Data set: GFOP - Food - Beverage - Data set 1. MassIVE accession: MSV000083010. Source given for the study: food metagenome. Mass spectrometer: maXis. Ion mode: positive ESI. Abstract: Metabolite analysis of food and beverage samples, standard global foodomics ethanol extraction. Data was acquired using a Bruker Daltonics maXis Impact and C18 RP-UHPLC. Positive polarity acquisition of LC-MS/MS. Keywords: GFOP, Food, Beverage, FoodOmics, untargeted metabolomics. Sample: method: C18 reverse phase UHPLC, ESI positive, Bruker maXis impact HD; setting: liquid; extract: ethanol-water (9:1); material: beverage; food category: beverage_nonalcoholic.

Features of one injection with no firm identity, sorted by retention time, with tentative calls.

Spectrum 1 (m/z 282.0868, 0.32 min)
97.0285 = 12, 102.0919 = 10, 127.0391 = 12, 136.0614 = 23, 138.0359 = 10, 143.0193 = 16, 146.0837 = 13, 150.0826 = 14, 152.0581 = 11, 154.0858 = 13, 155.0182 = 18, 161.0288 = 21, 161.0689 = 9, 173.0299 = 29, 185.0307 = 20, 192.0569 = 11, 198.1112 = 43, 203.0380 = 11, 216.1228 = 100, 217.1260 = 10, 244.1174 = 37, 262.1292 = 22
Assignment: Fragments with one fitting formula: 127.0391 C6H7O3+, 102.0919 C5H12NO+, 97.0285 C5H5O2+.

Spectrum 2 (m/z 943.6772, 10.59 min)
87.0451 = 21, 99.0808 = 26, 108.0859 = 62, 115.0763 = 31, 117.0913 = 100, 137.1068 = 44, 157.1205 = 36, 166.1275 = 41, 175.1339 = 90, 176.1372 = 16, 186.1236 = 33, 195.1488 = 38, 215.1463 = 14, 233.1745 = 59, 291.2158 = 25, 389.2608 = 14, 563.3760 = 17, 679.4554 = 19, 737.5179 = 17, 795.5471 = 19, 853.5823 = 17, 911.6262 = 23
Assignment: Fragments with one fitting formula: 137.1068 C8H13N2+, 117.0913 C6H13O2+, 99.0808 C6H11O+.

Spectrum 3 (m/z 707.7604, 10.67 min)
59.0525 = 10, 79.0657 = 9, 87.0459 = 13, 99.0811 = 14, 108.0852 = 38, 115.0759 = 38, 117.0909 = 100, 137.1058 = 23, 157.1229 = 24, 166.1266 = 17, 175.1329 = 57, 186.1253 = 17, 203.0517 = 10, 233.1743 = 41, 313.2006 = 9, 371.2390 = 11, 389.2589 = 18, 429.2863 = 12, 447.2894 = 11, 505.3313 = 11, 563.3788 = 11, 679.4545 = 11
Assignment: Fragments with one fitting formula: 157.1229 C9H17O2+, 115.0759 C6H11O2+, 99.0811 C6H11O+.

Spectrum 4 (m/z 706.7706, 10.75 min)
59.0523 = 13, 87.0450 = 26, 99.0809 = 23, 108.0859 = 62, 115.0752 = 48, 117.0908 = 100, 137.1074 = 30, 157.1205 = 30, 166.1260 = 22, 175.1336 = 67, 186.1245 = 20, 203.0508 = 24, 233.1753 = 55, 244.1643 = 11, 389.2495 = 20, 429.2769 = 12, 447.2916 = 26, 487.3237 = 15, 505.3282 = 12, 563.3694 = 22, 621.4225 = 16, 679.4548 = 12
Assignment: Fragments with one fitting formula: 137.1074 C8H13N2+, 99.0809 C6H11O+.

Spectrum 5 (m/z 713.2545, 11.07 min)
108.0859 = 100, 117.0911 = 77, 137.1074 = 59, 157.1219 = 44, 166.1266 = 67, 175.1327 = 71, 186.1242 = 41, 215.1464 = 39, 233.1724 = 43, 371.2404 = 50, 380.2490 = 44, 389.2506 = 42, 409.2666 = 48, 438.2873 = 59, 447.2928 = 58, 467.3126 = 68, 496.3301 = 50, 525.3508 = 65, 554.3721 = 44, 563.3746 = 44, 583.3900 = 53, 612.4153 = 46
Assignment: Fragments with one fitting formula: 137.1074 C8H13N2+, 117.0911 C6H13O2+.

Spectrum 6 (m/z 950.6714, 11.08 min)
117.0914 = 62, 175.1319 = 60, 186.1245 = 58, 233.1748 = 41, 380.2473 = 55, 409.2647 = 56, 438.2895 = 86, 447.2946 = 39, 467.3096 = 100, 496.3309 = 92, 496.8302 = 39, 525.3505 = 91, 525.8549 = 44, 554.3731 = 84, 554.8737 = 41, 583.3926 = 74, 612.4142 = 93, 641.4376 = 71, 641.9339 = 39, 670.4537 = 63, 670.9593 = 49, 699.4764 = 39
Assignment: Fragments with one fitting formula: 117.0914 C6H13O2+.

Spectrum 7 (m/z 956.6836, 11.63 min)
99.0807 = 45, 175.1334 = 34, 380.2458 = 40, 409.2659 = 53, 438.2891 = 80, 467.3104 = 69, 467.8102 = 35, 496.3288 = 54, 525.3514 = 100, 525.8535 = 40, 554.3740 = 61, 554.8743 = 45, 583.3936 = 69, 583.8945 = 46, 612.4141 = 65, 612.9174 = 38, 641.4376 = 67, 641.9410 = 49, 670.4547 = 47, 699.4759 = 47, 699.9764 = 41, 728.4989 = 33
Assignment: Fragments with one fitting formula: 99.0807 C6H11O+.

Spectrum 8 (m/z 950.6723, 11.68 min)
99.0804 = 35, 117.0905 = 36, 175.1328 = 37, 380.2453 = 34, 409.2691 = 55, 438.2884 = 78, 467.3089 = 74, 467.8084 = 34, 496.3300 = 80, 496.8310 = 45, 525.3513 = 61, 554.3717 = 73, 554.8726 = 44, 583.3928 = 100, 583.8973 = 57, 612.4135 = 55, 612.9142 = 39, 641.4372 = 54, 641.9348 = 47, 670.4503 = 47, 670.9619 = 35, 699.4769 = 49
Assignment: Fragments with one fitting formula: 99.0804 C6H11O+.
